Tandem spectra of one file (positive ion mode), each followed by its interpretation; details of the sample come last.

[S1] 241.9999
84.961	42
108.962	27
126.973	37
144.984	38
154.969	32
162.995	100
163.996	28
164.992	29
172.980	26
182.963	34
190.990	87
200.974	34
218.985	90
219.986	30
Likely inorganic or metal-containing ion. (p = 0.80). Eluted at 0.2 min.

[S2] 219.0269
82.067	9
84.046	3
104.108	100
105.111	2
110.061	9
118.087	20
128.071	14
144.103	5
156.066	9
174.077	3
Likely inorganic or metal-containing ion. This scan alone may not settle the call. (p = 0.78). Eluted at 0.3 min.

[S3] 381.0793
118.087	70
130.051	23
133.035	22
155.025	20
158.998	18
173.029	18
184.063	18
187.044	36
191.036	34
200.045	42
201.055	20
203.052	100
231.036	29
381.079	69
By mass alone: 130.051 C5H8NO3+, 118.087 C5H12NO2+. Eluted at 0.3 min.

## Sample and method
Organism or sample type: Ceratotherium simum simum
MS platform: maXis
Study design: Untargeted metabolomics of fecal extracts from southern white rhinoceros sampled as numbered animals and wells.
Sample metadata: material: feces; extract: methanol; method: C18 RP-UHPLC, positive mode, Bruker maXis Impact
Study: SD Zoo - TheWilds - Maxis
